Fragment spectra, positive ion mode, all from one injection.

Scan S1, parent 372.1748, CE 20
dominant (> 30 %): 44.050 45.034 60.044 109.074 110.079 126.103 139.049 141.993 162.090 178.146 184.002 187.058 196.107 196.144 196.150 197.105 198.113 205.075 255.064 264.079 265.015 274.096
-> Low-mass fragments fit 139.049 C6H7N2O2+, 60.044 C2H6NO+, 44.050 C2H6N+. No confident formula. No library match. Eluted at 252 s.

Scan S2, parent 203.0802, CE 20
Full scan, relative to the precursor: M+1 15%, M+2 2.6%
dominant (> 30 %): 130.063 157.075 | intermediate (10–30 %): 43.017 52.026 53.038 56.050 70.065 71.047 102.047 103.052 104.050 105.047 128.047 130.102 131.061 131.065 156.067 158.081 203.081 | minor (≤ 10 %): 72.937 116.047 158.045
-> C11H11N2O2+; most likely C11H10N2O2 as [M+H]+. No structure assigned. A better scan would help confirm this. Confidence 0.84. Eluted at 250 s.
Candidates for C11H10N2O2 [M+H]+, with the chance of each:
Imino-tryptophan, N=C(Cc1c[nH]c2ccccc12)C(=O)O, p=0.09
2-(1H-1,4-benzodiazepin-3-yl)acetic acid, O=C(O)CC1=CNc2ccccc2C=N1, p=0.03
not listed, p=0.88
Peak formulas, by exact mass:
43.017 C2H3O+
53.038 C4H5+
56.050 C3H6N+
130.063 C9H8N+ (loss of C2H3NO2)
156.067 C10H8N2+•
157.075 C10H9N2+ (loss of CH2O2)
203.081 C11H11N2O2+ precursor

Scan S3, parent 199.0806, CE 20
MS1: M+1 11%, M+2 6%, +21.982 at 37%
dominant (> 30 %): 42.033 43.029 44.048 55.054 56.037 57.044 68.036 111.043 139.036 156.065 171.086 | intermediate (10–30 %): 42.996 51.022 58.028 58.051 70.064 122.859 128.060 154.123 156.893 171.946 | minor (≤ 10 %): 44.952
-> Ion formula probably C7H11N4O3+. Confidence 0.55. Eluted at 251 s.
Peak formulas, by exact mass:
42.033 C2H4N+
44.048 C2H6N+
55.054 C4H7+
57.044 C2H5N2+
58.028 C2H4NO+
70.064 C4H8N+
139.036 C5H5N3O2+•
171.086 C6H11N4O2+ (loss of CO)

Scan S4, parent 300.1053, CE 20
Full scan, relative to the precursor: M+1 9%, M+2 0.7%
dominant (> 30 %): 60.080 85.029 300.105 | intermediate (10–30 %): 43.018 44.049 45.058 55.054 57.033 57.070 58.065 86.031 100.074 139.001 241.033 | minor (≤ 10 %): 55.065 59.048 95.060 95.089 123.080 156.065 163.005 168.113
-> C13H18NO7+; most likely C13H17NO7 as [M+H]+. No structure assigned. A better scan would help confirm this. Confidence 0.90. Eluted at 250 s.
Peak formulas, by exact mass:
43.018 C2H3O+
44.049 C2H6N+
55.054 C4H7+
57.033 C3H5O+
57.070 C4H9+
58.065 C3H8N+
59.048 C3H7O+
60.080 C3H10N+
100.074 C5H10NO+
123.080 C8H11O+
156.065 C7H10NO3+
241.033 C10H9O7+ (loss of C3H9N)
300.105 C13H18NO7+ precursor

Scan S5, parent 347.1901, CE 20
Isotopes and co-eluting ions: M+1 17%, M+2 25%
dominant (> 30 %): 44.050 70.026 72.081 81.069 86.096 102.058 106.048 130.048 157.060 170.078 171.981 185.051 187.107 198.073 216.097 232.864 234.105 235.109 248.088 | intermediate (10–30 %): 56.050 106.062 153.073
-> Low-mass fragments fit 157.060 C6H9N2O3+, 86.096 C5H12N+, 81.069 C6H9+, 44.050 C2H6N+. No confident formula. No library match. Eluted at 249 s.

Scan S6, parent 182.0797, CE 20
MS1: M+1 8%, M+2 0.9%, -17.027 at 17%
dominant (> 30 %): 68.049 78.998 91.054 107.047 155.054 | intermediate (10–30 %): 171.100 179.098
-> Ion formula probably C9H12NO3+. Some main peaks are unassigned, so the spectrum may be mixed. Eluted at 250 s.

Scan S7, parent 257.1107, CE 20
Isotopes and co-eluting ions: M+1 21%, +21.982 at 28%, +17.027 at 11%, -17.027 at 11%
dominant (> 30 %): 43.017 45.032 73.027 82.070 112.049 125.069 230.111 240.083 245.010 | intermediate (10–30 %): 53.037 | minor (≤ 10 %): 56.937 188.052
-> Ion formula probably C11H17N2O5+. Eluted at 252 s.

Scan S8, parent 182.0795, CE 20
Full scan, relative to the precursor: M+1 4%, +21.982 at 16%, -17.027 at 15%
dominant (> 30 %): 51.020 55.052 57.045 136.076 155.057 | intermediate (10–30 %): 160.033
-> Ion formula probably C9H12NO3+. Some main peaks are unassigned, so the spectrum may be mixed. Eluted at 250 s.

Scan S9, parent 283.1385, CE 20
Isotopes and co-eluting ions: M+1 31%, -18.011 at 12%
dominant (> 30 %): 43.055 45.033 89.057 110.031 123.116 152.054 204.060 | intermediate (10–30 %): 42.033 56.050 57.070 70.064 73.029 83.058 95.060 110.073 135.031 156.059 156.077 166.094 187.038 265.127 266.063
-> Low-mass fragments fit 123.116 C9H15+, 95.060 C5H7N2+, 45.033 C2H5O+. No confident formula. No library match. Eluted at 252 s.

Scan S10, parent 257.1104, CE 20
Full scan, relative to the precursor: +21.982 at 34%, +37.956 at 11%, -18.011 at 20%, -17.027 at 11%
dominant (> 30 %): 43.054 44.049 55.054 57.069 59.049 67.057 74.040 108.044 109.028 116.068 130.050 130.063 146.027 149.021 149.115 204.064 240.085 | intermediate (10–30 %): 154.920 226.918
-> Mass differences fit NH3 to 240.085. Low-mass fragments fit 59.049 C3H7O+, 55.054 C4H7+, 44.049 C2H6N+, 43.054 C3H7+. No confident formula. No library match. Eluted at 251 s.

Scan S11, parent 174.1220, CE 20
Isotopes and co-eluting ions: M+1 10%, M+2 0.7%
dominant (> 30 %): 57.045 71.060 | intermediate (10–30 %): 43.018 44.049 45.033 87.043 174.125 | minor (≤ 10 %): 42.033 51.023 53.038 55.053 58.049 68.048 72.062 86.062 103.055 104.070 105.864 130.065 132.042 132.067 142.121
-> Ion formula C7H16N3O2+; adduct and structure open. A better scan would help confirm this. Confidence 0.95. Eluted at 251 s.
Peak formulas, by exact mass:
43.018 C2H3O+
44.049 C2H6N+
45.033 C2H5O+
57.045 C2H5N2+
71.060 C3H7N2+
87.043 C4H7O2+ (loss of C3H9N3)
104.070 C4H10NO2+ (loss of C3H6N2)

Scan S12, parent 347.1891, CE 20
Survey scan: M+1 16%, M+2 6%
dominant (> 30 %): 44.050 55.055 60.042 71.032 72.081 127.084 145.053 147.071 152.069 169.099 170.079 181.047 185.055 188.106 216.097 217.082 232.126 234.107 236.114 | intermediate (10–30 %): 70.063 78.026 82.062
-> Low-mass fragments fit 72.081 C4H10N+, 44.050 C2H6N+. No confident formula. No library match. Eluted at 252 s.

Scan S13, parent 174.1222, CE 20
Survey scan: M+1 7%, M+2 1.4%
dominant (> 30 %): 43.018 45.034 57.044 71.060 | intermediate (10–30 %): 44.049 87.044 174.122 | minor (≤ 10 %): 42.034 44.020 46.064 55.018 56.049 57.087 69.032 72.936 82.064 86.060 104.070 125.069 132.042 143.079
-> [M+H]+ of C7H15N3O2; best candidate, uncertain: 4-[[amino(dimethylamino)methylidene]amino]butanoic acid, CN(C)C(N)=NCCCC(=O)O. A better scan would help confirm this. Confidence 0.64. Eluted at 249 s.
Candidates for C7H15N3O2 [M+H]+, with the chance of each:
4-[[amino(dimethylamino)methylidene]amino]butanoic acid, CN(C)C(N)=NCCCC(=O)O, p=0.64
4-[methyl-(N'-methylcarbamimidoyl)amino]butanoic acid, CN=C(N)N(C)CCCC(=O)O, p=0.04
not listed, p=0.32
Peak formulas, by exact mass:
42.034 C2H4N+
43.018 C2H3O+
44.049 C2H6N+
45.034 C2H5O+
46.064 C2H8N+
55.018 C3H3O+
56.049 C3H6N+
57.044 C2H5N2+
69.032 C4H5O+
71.060 C3H7N2+
82.064 C5H8N+ (loss of C2H8N2O2)
86.060 C4H8NO+ (loss of C3H8N2O)
87.044 C4H7O2+ (loss of C3H9N3)
104.070 C4H10NO2+ (loss of C3H6N2)
174.122 C7H16N3O2+ precursor

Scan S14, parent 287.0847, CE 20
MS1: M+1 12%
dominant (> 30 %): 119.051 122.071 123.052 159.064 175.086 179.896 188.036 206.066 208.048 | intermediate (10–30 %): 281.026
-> Low-mass fragments fit 159.064 C7H11O4+, 122.071 C6H8N3+. No confident formula. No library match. Eluted at 251 s.

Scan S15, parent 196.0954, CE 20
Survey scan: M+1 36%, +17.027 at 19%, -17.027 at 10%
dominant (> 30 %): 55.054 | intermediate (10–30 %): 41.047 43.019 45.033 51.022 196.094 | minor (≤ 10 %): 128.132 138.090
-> Low-mass fragments fit 55.054 C4H7+, 51.022 C4H3+, 45.033 C2H5O+. No confident formula. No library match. Eluted at 249 s.

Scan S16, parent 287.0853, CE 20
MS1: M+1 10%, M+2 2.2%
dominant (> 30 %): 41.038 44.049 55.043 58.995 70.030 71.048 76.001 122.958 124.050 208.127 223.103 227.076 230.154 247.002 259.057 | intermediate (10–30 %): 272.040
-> Low-mass fragments fit 124.050 C5H6N3O+, 41.038 C3H5+. No confident formula. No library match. Eluted at 250 s.

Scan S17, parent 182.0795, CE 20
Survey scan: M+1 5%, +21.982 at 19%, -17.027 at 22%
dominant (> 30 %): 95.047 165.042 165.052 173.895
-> Ion formula probably C9H12NO3+. Eluted at 251 s.

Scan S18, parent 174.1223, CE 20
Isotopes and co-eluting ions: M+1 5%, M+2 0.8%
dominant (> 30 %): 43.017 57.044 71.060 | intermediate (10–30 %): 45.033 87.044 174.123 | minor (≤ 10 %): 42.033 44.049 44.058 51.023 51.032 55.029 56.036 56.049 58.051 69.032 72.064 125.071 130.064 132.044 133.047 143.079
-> Ion formula C7H16N3O2+; adduct and structure open. A better scan would help confirm this. Confidence 0.95. Eluted at 250 s.
Peak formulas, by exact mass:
42.033 C2H4N+
43.017 C2H3O+
44.049 C2H6N+
45.033 C2H5O+
51.023 C4H3+
57.044 C2H5N2+
71.060 C3H7N2+
87.044 C4H7O2+ (loss of C3H9N3)
125.071 C6H9N2O+ (loss of CH7NO)
174.123 C7H16N3O2+ precursor

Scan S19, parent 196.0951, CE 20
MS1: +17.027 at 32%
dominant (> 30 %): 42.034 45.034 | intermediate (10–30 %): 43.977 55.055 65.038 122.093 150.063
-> Ion formula probably C10H14NO3+. Confidence 0.90. Eluted at 251 s.
Peak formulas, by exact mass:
42.034 C2H4N+
45.034 C2H5O+
55.055 C4H7+
65.038 C5H5+

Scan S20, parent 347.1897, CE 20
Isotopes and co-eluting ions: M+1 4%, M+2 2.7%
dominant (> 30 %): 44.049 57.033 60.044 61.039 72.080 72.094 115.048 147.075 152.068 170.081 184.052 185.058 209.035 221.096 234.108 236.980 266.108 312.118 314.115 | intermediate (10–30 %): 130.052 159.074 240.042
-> Low-mass fragments fit 147.075 C5H11N2O3+, 60.044 C2H6NO+, 57.033 C3H5O+, 44.049 C2H6N+. No confident formula. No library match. Eluted at 250 s.

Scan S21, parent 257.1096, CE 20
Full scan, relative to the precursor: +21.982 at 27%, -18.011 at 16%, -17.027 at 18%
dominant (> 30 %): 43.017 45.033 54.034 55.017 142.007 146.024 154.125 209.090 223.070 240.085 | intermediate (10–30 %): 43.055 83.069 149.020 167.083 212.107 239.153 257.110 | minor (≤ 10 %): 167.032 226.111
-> Low-mass fragments fit 55.017 C3H3O+, 54.034 C3H4N+, 45.033 C2H5O+. No confident formula. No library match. Eluted at 252 s.

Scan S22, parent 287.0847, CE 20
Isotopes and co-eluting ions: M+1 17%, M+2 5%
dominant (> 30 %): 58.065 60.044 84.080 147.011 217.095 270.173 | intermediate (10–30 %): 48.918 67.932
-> Low-mass fragments fit 60.044 C2H6NO+, 58.065 C3H8N+. No confident formula. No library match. Eluted at 252 s.

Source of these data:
Sample origin: Homo sapiens
Mass spectrometer: Bruker TIMS tof MS
Extract: FASP residue (concentrate)
Material: urine
Sample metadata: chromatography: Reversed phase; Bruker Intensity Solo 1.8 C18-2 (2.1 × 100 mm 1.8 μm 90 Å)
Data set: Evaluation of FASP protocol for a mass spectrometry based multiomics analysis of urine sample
